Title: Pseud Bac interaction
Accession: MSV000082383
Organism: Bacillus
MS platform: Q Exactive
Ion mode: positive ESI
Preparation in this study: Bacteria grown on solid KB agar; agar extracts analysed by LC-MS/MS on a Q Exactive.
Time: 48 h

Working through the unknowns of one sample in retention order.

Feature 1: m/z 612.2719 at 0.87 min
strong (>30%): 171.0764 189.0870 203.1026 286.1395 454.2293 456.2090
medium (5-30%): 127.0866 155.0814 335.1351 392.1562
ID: Small ions: 171.0764 C7H11N2O3+. Tentative formulas, best first: C23H42N5O14+, score 0.24.

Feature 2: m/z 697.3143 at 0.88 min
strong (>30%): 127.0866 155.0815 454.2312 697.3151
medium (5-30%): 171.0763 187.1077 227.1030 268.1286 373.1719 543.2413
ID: Small ions: 171.0763 C7H11N2O3+. Tentative formulas, best first: C28H49N4O16+, score 0.13.

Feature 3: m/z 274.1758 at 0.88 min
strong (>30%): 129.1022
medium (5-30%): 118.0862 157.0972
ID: Tentatively Gly-Val-Val, CC(C)C(NC(=O)C(NC(=O)CN)C(C)C)C(=O)O or a related isomer (C12H23N3O4, [M+H]+).
Assigned peaks: 118.0862 C5H12NO2+; 129.1022 C6H13N2O+; 157.0972 C7H13N2O2+
Chance of each structure for C12H23N3O4 [M+H]+: Gly-Val-Val, CC(C)C(NC(=O)C(NC(=O)CN)C(C)C)C(=O)O: 0.63; not listed: 0.37

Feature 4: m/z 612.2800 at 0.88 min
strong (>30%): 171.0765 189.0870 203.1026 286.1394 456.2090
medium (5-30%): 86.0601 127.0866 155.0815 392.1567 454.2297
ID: Small ions: 171.0765 C7H11N2O3+, 86.0601 C4H8NO+.

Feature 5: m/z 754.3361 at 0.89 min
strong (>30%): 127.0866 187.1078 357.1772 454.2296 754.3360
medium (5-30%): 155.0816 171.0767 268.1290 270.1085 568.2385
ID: Small ions: 171.0767 C7H11N2O3+. Tentative formulas, best first: C39H52N3O10S+, score 0.14; C30H52N5O17+, score 0.11.

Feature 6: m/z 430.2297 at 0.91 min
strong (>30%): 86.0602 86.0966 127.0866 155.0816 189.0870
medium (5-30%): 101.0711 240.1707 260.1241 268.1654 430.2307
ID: Likely formula C18H31N5O7 ([M+H]+, ion C18H32N5O7+). Likely class: Polypeptides.
Assigned peaks: 86.0602 C4H8NO+; 86.0966 C5H12N+; 101.0711 C4H9N2O+; 189.0870 C7H13N2O4+; 240.1707 C12H22N3O2+; 260.1241 C10H18N3O5+; 268.1654 C13H22N3O3+; 430.2307 precursor
Chance of each structure for C18H31N5O7 [M+H]+: CC(C)CC(NC(=O)C1CCCN1C(=O)CN)C(=O)NCC(=O)NC(CO)C(=O)O: 0.07; CCC(C)C(NC(=O)C1CCCN1C(=O)CN)C(=O)NCC(=O)NC(CO)C(=O)O: 0.04; not listed: 0.89

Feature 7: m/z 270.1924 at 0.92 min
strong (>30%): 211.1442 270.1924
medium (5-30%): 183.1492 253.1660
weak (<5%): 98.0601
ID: Tentatively cyclo(L-Leu-Arg), CC(C)CC1NC(=O)C(CCCNC(=N)N)NC1=O or a related isomer (C12H23N5O2, [M+H]+). Likely class: Carboxylic acids and derivatives.
Assigned peaks: 98.0601 C5H8NO+; 183.1492 C10H19N2O+ (C2H5N3O lost); 211.1442 C11H19N2O2+ (CH5N3 lost); 253.1660 C12H21N4O2+ (NH3 lost); 270.1924 precursor
Chance of each structure for C12H23N5O2 [M+H]+: cyclo(L-Leu-Arg), CC(C)CC1NC(=O)C(CCCNC(=N)N)NC1=O: 0.36; CCC(C)C1NC(=O)C(CCCNC(=N)N)NC1=O (in silico): 0.08; not listed: 0.56

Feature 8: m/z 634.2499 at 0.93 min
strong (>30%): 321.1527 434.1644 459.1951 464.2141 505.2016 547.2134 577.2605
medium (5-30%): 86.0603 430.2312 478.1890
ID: Small ions: 86.0603 C4H8NO+.

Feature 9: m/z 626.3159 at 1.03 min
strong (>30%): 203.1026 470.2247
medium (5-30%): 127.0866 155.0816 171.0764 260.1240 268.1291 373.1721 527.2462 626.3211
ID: Likely formula C27H43N7O10 ([M+H]+, ion C27H44N7O10+). Likely class: Polypeptides.
Assigned peaks: 171.0764 C7H11N2O3+; 203.1026 C8H15N2O4+; 260.1240 C10H18N3O5+; 268.1291 C12H18N3O4+; 373.1721 C15H25N4O7+; 470.2247 C20H32N5O8+; 527.2462 C22H35N6O9+ (C5H9NO lost); 626.3211 precursor
Chance of each structure for C27H43N7O10 [M+H]+: CC(C)C(N)C(=O)NCC(=O)N1CCCC1C(=O)N1CC(O)CC1C(=O)NCC(=O)N1CCCC1C(=O)NC(CO)C(=O)O (in silico): 0.18; not listed: 0.82

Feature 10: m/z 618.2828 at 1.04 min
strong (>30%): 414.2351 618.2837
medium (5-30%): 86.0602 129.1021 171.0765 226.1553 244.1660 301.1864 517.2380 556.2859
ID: Tentative composition C26H41N7NaO9+. Another ion of the same compound would help confirm this.
Assigned peaks: 86.0602 C4H8NO+; 129.1021 C6H13N2O+; 171.0765 C7H11N2O3+; 226.1553 C11H20N3O2+; 244.1660 C11H22N3O3+; 301.1864 C13H25N4O4+; 517.2380 C22H34N6NaO7+; 556.2859 C25H39N7NaO6+ (CH2O3 lost); 618.2837 precursor

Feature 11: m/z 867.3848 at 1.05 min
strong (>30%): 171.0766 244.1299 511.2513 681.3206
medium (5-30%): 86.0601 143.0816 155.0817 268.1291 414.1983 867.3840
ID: Tentative composition C36H55N10O15+.
Assigned peaks: 86.0601 C4H8NO+; 143.0816 C6H11N2O2+; 171.0766 C7H11N2O3+; 268.1291 C12H18N3O4+; 867.3840 precursor

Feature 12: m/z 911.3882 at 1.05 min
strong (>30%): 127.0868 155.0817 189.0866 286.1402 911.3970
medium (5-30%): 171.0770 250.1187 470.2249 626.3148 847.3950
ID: Unassigned.

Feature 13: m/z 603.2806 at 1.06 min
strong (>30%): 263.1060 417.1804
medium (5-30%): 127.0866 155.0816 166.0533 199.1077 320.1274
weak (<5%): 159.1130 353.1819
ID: Likely formula C25H42N6O9S ([M+H]+, ion C25H43N6O9S+). Likely class: Polypeptides.
Assigned peaks: 159.1130 C7H15N2O2+; 166.0533 C5H12NO3S+; 199.1077 C9H15N2O3+; 417.1804 C17H29N4O6S+

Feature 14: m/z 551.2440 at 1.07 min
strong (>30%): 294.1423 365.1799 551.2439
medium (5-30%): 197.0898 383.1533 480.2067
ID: Tentative composition C22H36N6NaO9+.
Assigned peaks: 197.0898 C7H14N2NaO3+; 480.2067 C19H31N5NaO8+ (C3H5NO lost); 551.2439 precursor

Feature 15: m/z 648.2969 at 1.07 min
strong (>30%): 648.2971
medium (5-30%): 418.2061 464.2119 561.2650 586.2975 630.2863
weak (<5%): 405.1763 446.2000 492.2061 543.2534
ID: Tentative composition C27H43N7NaO10+.
Assigned peaks: 543.2534 C24H36N6NaO7+; 586.2975 C26H41N7NaO7+ (CH2O3 lost); 630.2863 C27H41N7NaO9+ (H2O lost); 648.2971 precursor

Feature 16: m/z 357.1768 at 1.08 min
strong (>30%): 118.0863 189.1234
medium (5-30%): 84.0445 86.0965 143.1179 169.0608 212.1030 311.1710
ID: Likely formula C15H24N4O6 ([M+H]+, ion C15H25N4O6+).
Assigned peaks: 84.0445 C4H6NO+; 86.0965 C5H12N+; 118.0863 C5H12NO2+; 143.1179 C7H15N2O+; 169.0608 C7H9N2O3+; 189.1234 C8H17N2O3+; 212.1030 C9H14N3O3+; 311.1710 C14H23N4O4+ (CH2O2 lost)
Chance of each structure: CC(NC(=O)CNC(=O)C1CCC(=O)N1)C(=O)NC(C(=O)O)C(C)C as [M+H]+ (in silico): 0.15; CC(NC(=O)CNC(=O)C(N)CCC(=O)O)C(=O)NC(C(=O)O)C(C)C as [M+H-H2O]+ (in silico): 0.03; not listed: 0.82

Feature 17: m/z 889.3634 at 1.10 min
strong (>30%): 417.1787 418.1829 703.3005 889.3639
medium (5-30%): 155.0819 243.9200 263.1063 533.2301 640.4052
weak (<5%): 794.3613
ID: No confident match or formula.

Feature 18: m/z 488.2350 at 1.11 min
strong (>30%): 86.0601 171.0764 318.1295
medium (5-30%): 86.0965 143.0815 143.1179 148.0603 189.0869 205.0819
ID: Tentatively CC(C)CC(NC(=O)CN)C(=O)N1CC(O)CC1C(=O)NCC(=O)NC(CCC(=O)O)C(=O)O or a related isomer (C20H33N5O9, [M+H]+). Likely class: Carboxylic acids and derivatives.
Assigned peaks: 86.0601 C4H8NO+; 86.0965 C5H12N+; 143.0815 C6H11N2O2+; 143.1179 C7H15N2O+; 148.0603 C5H10NO4+; 171.0764 C7H11N2O3+; 189.0869 C7H13N2O4+; 205.0819 C7H13N2O5+; 318.1295 C12H20N3O7+
Chance of each structure for C20H33N5O9 [M+H]+: CC(C)CC(NC(=O)CN)C(=O)N1CC(O)CC1C(=O)NCC(=O)NC(CCC(=O)O)C(=O)O: 0.41; CCC(C)C(NC(=O)CN)C(=O)N1CC(O)CC1C(=O)NCC(=O)NC(CCC(=O)O)C(=O)O (in silico): 0.04; not listed: 0.55

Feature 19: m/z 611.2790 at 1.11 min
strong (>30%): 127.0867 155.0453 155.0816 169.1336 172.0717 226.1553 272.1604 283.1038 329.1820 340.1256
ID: Likely formula C25H38N8O10 ([M+H]+, ion C25H39N8O10+).
Assigned peaks: 155.0453 C6H7N2O3+; 169.1336 C9H17N2O+; 172.0717 C6H10N3O3+; 226.1553 C11H20N3O2+; 272.1604 C12H22N3O4+

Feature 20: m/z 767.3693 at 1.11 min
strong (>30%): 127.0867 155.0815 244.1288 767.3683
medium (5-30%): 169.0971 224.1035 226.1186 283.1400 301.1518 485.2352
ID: Likely formula C32H50N10O12 ([M+H]+, ion C32H51N10O12+).
Assigned peaks: 169.0971 C8H13N2O2+; 224.1035 C10H14N3O3+; 226.1186 C10H16N3O3+; 244.1288 C10H18N3O4+; 767.3683 precursor
Chance of each structure for C32H50N10O12 [M+H]+: CC(NC(=O)C1CCCN1C(=O)CN)C(=O)NCC(=O)N1CCCC1C(=O)NC(CO)C(=O)NCC(=O)N1CCCC1C(=O)NC(C)C(=O)NCC(=O)O (in silico): 0.12; not listed: 0.88

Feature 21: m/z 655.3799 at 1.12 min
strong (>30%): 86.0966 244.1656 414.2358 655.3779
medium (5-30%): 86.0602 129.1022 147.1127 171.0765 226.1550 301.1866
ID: Likely formula C29H50N8O9 ([M+H]+, ion C29H51N8O9+).
Assigned peaks: 86.0602 C4H8NO+; 86.0966 C5H12N+; 129.1022 C6H13N2O+; 147.1127 C6H15N2O2+; 171.0765 C7H11N2O3+; 226.1550 C11H20N3O2+; 244.1656 C11H22N3O3+; 301.1866 C13H25N4O4+; 414.2358 C18H32N5O6+; 655.3779 precursor

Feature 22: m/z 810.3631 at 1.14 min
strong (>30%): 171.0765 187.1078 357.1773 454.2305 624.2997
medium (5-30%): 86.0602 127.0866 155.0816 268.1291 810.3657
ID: Likely formula C34H51N9O14 ([M+H]+, ion C34H52N9O14+).
Assigned peaks: 86.0602 C4H8NO+; 171.0765 C7H11N2O3+; 187.1078 C8H15N2O3+; 268.1291 C12H18N3O4+; 810.3657 precursor
Chance of each structure for C34H51N9O14 [M+H]+: CC(NC(=O)C1CCCN1C(=O)CNC(=O)C1CC(O)CN1C(=O)C1CCCN1C(=O)CNC(=O)C1CC(O)CN1C(=O)C(CCC(=O)O)NC(=O)CN)C(=O)O (in silico): 0.14; not listed: 0.86

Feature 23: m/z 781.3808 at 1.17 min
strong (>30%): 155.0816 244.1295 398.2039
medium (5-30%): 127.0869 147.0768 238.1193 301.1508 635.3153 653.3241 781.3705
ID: Small ions: 147.0768 C5H11N2O3+.

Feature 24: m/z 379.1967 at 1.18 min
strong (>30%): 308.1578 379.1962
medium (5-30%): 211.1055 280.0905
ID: Tentative composition C16H28N4NaO5+.
Assigned peaks: 211.1055 C8H16N2NaO3+; 280.0905 C10H15N3NaO5+ (C6H13N lost); 308.1578 C13H23N3NaO4+ (C3H5NO lost); 379.1962 precursor

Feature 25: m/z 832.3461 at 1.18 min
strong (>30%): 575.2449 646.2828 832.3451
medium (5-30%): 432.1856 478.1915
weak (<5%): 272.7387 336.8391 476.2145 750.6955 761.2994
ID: Likely formula C34H51N9O14 ([M+Na]+, ion C34H51N9NaO14+). Another ion of the same compound would help confirm this.

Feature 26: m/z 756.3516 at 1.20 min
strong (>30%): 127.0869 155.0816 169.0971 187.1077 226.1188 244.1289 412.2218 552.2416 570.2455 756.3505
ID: Tentative composition C31H50N9O13+.
Assigned peaks: 169.0971 C8H13N2O2+; 187.1077 C8H15N2O3+; 226.1188 C10H16N3O3+; 244.1289 C10H18N3O4+; 756.3505 precursor

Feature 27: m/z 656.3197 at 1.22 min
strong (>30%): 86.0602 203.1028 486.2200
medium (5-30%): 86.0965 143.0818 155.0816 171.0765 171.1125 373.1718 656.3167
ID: Small ions: 171.0765 C7H11N2O3+, 143.0818 C6H11N2O2+, 86.0965 C5H12N+, 86.0602 C4H8NO+.

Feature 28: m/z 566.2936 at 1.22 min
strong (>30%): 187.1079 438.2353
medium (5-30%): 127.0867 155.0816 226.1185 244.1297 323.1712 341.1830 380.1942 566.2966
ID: Tentative composition C25H40N7O8+.
Assigned peaks: 187.1079 C8H15N2O3+; 226.1185 C10H16N3O3+; 341.1830 C15H25N4O5+; 380.1942 C17H26N5O5+; 438.2353 C20H32N5O6+; 566.2966 precursor
Chance of each structure for C25H39N7O8 [M+H]+: CCC(C)C(NC(=O)C(Cc1cnc[nH]1)NC(=O)C(N)CCC(=O)O)C(=O)N1CCCC1C(=O)NC(C)C(=O)O: 0.48; not listed: 0.52

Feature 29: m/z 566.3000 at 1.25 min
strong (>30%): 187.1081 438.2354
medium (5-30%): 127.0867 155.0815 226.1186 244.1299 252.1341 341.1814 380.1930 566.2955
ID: Not annotated.

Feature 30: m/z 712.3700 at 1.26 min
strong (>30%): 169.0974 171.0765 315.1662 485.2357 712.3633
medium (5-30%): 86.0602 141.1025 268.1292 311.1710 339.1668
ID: Small ions: 171.0765 C7H11N2O3+, 169.0974 C8H13N2O2+, 141.1025 C7H13N2O+, 86.0602 C4H8NO+.

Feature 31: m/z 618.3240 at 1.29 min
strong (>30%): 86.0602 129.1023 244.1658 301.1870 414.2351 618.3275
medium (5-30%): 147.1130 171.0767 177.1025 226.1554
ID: [M+H]+ of C29H43N7O8; probably NCCCCC(NC(=O)C1CCCN1C(=O)CNC(=O)C1CC(O)CN1C(=O)C(Cc1ccccc1)NC(=O)CN)C(=O)O or a near isomer. Likely class: Carboxylic acids and derivatives.
Assigned peaks: 86.0602 C4H8NO+; 129.1023 C6H13N2O+; 147.1130 C6H15N2O2+; 171.0767 C7H11N2O3+; 177.1025 C10H13N2O+; 226.1554 C11H20N3O2+; 244.1658 C11H22N3O3+; 301.1870 C13H25N4O4+; 414.2351 C18H32N5O6+; 618.3275 precursor
Chance of each structure for C29H43N7O8 [M+H]+: NCCCCC(NC(=O)C1CCCN1C(=O)CNC(=O)C1CC(O)CN1C(=O)C(Cc1ccccc1)NC(=O)CN)C(=O)O: 0.75; not listed: 0.25

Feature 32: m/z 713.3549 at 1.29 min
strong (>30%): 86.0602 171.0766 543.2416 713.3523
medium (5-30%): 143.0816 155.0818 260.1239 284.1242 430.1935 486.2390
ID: Small ions: 171.0766 C7H11N2O3+, 143.0816 C6H11N2O2+, 86.0602 C4H8NO+.

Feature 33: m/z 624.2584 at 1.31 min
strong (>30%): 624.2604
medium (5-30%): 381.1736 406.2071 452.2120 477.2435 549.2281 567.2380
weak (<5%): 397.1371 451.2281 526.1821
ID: Tentative composition C24H39N7NaO11+.
Assigned peaks: 549.2281 C22H34N6NaO9+ (C2H5NO2 lost); 567.2380 C22H36N6NaO10+ (C2H3NO lost); 624.2604 precursor

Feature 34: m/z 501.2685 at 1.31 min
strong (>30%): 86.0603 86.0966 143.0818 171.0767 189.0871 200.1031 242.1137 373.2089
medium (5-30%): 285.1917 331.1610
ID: Tentative composition C21H37N6O8+. A better scan would help confirm this.
Assigned peaks: 86.0603 C4H8NO+; 86.0966 C5H12N+; 143.0818 C6H11N2O2+; 171.0767 C7H11N2O3+; 189.0871 C7H13N2O4+; 200.1031 C8H14N3O3+; 242.1137 C10H16N3O4+; 285.1917 C13H25N4O3+; 331.1610 C13H23N4O6+; 373.2089 C16H29N4O6+
